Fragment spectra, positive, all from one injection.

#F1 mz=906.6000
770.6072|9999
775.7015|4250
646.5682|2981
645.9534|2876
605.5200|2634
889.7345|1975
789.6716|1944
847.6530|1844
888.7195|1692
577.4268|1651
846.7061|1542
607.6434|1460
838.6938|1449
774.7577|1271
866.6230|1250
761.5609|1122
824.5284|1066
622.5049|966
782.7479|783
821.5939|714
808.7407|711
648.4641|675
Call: Ion formula probably C47H89NO13P+. RT 3303 s.

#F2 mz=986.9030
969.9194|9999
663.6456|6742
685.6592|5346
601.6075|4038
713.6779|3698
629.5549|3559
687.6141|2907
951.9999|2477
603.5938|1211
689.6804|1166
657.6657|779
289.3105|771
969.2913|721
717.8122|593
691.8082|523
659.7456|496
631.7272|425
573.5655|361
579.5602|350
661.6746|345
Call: Ion formula probably C63H120NO6+. RT 4403 s.

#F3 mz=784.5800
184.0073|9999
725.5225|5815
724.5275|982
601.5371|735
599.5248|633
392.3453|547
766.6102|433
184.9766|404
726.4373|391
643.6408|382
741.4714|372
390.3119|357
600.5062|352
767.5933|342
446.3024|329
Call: Ion formula probably C44H83NO8P+. A better scan would help confirm this. RT 3735 s.

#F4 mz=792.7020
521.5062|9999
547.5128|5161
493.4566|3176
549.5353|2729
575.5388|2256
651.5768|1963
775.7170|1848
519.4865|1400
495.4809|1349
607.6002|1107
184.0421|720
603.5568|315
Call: Ion formula C49H94NO6+; adduct and structure open. A better scan would help confirm this. RT 3873 s.

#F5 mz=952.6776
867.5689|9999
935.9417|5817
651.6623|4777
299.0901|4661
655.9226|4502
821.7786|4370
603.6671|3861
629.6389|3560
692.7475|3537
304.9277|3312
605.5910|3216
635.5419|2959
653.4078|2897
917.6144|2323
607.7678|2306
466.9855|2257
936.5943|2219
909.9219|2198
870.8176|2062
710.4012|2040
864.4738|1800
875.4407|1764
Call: Ion formula probably C50H99NO13P+. RT 5362 s.

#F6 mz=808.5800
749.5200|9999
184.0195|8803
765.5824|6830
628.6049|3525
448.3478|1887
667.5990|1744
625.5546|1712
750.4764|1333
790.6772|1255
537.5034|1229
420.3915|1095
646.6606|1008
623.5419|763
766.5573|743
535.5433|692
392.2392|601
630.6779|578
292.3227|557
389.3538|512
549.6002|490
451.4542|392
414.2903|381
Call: Ion formula probably C46H83NO8P+. Much of the strong signal is not assigned to this ion. RT 3587 s.

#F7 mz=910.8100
650.5594|9999 C44H74O3+•
910.7972|6303
580.5829|2925
654.5931|2749 C44H78O3+•
626.6326|2663 C44H82O+•
283.0179|2632
892.8525|1921
649.5467|1642
625.5833|1559
628.5388|1498 C41H72O4+•
651.5346|1460
579.5953|1427
653.5602|1183
313.2349|970 C18H33O4+
627.6057|807 C43H79O2+
565.5736|731
314.3088|693
893.8630|671
369.3858|659
287.2209|460 C16H31O4+
668.5410|459
629.6317|408
Call: Ion formula probably C59H108NO5+. Another ion of the same compound would help confirm this. Confidence 0.55. RT 4148 s.

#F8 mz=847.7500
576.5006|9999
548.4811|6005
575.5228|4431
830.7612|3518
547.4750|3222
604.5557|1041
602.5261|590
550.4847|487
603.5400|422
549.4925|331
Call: Ion formula probably C53H100NO6+. The selected precursor is its M+1 isotope peak. RT 3961 s.

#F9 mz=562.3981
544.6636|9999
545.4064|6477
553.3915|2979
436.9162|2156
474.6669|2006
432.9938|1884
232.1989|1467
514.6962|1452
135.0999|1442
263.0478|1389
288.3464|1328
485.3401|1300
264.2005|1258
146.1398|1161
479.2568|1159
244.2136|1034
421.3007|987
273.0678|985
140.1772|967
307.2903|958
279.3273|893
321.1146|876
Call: Small ions: 146.1398 C5H16N5+, 135.0999 C6H15O3+. RT 4980 s.

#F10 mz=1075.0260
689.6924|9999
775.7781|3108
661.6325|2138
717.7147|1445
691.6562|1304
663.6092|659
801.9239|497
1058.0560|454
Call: Ion formula probably C69H136NO6+. RT 4716 s.

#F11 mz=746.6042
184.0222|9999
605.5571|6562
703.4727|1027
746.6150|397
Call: Tentative formulas, best first: C42H85NO7P+ (77% of fragment height). RT 3900 s.

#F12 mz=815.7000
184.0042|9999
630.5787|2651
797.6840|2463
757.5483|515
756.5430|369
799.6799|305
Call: Ion formula probably C47H96N2O6P+. RT 3839 s.

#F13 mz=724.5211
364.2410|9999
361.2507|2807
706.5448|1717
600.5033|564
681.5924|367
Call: Ion formula C41H75NO7P+; adduct and structure open. A better scan would help confirm this. RT 3688 s.

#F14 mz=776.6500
392.2898|9999 C20H43NO4P+
184.0264|9198 C8H9O3P+•
591.5842|5205 C43H75+
385.2587|3462
577.5535|3249 C38H73O3+
390.2525|2959
758.5585|1993
635.5684|1688 C37H80O5P+
387.2622|906
185.0033|583
733.5698|574
505.4505|320
391.3338|318
652.7049|315
186.0048|308
Call: Probably PC O-36:0, C44H90NO7P, as [M+H]+. A better scan would help confirm this. Confidence 0.79. RT 3687 s.

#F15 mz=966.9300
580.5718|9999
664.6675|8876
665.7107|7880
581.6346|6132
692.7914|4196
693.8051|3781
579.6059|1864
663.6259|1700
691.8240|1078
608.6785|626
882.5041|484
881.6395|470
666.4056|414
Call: Ion formula probably C61H122NO6+. The selected precursor is its M+2 isotope peak. RT 4641 s.

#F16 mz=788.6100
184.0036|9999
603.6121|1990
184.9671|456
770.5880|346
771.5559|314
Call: Ion formula probably C44H87NO8P+. RT 4382 s.

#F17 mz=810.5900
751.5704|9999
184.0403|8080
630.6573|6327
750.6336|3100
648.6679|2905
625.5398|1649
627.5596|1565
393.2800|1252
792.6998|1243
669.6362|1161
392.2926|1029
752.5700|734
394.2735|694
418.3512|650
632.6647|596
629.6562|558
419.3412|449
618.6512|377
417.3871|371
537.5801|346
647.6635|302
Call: Ion formula probably C46H85NO8P+. A better scan would help confirm this. RT 3326 s.

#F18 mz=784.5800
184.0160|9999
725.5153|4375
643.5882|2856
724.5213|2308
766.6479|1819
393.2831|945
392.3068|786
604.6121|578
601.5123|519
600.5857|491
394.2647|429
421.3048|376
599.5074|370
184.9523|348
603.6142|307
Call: Ion formula probably C44H83NO8P+. RT 3296 s.

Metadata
Sample origin: Homo sapiens
MS platform: LTQ Orbitrap Velos
Preparation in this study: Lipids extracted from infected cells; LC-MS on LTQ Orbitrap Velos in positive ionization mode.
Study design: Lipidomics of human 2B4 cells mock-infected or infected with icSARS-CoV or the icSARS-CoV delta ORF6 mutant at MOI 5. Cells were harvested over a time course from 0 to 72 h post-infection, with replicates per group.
Strain: 2B4
Material: cells
Method: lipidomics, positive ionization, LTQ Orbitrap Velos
Treatment: mock infection
Dose: MOI 5
Time: 0 h post-infection
Dataset: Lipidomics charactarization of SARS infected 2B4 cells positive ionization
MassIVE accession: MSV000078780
